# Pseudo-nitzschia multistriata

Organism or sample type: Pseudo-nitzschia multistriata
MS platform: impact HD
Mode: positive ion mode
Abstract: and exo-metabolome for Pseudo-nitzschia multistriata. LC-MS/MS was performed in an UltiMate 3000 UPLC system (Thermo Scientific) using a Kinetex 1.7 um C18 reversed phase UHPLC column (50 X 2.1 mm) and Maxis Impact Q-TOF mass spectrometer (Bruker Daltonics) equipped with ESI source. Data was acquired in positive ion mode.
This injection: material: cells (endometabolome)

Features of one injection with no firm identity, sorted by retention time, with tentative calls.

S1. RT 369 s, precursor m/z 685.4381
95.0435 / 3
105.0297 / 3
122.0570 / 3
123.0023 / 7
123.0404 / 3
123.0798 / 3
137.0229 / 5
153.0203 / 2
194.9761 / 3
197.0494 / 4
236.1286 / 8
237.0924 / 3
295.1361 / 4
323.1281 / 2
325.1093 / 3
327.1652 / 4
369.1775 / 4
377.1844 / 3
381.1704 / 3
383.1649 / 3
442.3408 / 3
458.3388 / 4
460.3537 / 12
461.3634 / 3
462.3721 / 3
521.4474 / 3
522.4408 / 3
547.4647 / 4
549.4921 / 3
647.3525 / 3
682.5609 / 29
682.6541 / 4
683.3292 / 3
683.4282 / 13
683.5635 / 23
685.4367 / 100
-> Best ion formula, uncertain: C42H63NaO4P+. This ion alone may not settle the call.

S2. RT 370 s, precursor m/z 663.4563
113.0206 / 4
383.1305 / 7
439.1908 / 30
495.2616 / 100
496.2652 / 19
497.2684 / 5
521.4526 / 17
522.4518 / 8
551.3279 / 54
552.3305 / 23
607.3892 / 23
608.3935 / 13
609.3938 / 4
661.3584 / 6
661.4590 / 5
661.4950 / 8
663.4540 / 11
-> The ion is C42H64O4P+. This scan alone may not settle the call.

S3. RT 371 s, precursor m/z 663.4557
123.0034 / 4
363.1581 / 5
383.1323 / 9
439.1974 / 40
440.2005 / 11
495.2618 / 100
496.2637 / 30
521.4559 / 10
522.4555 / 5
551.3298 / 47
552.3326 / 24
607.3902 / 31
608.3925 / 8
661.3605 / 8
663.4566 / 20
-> The ion is C42H64O4P+. This scan alone may not settle the call.

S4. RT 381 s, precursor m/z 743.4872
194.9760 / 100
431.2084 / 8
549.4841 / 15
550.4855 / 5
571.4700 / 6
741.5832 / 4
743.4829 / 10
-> Best ion formula, uncertain: C38H73NaO10P+. This scan alone may not settle the call.

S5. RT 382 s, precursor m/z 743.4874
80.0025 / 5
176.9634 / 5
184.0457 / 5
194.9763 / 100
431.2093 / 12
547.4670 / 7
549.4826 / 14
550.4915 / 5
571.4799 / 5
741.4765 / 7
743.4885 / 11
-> Best ion formula, uncertain: C38H73NaO10P+. This scan alone may not settle the call.

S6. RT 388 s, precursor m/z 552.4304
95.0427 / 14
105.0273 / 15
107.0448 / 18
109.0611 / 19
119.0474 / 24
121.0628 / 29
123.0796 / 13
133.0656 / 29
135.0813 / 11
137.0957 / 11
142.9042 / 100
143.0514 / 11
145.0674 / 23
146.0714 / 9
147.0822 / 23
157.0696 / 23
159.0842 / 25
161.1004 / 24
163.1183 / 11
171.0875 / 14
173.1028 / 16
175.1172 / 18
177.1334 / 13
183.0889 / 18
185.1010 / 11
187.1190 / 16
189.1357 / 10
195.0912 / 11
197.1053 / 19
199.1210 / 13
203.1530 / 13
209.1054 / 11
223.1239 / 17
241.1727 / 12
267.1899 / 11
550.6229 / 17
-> Small ions: 173.1028 C6H13N4O2+, 171.0875 C6H11N4O2+, 137.0957 C9H13O+.

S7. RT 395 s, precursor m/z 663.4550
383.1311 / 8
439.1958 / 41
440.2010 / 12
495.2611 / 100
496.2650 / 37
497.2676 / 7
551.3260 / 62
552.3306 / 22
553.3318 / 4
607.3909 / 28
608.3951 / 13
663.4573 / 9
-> The ion is C42H64O4P+. This scan alone may not settle the call.

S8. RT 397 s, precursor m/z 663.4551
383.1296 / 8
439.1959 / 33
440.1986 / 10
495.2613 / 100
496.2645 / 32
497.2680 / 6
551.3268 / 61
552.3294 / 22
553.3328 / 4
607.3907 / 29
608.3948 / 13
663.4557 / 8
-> The ion is C42H64O4P+. This scan alone may not settle the call.

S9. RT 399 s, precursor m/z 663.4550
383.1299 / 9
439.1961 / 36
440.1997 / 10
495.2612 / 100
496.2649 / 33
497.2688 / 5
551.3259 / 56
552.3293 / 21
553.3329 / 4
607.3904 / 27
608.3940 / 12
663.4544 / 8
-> The ion is C42H64O4P+. This scan alone may not settle the call.

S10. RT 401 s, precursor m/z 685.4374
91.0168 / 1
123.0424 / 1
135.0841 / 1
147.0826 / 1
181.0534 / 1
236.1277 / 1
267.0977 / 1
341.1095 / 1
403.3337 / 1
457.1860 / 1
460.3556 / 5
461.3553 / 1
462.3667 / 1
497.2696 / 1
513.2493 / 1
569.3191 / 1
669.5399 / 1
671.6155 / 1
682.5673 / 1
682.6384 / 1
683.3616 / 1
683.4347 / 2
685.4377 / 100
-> The ion is C42H63NaO4P+. This ion alone may not settle the call.

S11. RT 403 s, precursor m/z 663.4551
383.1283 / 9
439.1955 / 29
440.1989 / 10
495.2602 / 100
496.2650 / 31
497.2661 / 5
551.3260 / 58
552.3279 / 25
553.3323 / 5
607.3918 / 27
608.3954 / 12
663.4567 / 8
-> Best ion formula, uncertain: C42H64O4P+. This ion alone may not settle the call. Some main peaks are unassigned, so the spectrum may be mixed.

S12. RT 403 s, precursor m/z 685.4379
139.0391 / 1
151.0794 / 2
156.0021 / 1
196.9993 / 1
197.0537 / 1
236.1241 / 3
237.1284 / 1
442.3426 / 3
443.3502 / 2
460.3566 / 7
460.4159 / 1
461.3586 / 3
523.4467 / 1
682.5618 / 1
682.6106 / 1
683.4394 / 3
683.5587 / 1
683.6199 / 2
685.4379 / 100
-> The ion is C42H63NaO4P+. This ion alone may not settle the call.

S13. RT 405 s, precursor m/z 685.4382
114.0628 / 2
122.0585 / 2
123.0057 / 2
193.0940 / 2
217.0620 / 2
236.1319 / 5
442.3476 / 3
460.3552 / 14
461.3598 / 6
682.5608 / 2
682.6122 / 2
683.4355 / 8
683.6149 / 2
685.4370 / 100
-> Best ion formula, uncertain: C42H63NaO4P+. This ion alone may not settle the call.

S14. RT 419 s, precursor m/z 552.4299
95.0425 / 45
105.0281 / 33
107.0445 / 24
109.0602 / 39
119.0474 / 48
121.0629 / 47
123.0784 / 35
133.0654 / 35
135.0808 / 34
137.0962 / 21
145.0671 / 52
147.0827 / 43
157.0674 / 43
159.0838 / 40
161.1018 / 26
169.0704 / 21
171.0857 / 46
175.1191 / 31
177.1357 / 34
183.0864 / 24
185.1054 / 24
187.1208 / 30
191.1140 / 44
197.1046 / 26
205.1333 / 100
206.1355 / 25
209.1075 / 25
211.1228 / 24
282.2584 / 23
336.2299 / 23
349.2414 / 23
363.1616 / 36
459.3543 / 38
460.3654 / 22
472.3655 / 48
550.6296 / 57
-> Small ions: 137.0962 C9H13O+, 135.0808 C9H11O+.

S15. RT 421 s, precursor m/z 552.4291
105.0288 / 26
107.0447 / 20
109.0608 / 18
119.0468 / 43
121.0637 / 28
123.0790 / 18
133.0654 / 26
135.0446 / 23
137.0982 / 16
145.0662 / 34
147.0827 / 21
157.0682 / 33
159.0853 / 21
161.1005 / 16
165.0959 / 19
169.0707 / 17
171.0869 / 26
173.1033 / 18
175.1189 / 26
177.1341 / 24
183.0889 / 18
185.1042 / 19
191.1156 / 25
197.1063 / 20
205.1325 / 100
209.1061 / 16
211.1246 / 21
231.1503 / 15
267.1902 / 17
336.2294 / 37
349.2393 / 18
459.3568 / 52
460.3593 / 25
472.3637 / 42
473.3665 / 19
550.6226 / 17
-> Small ions: 173.1033 C6H13N4O2+.
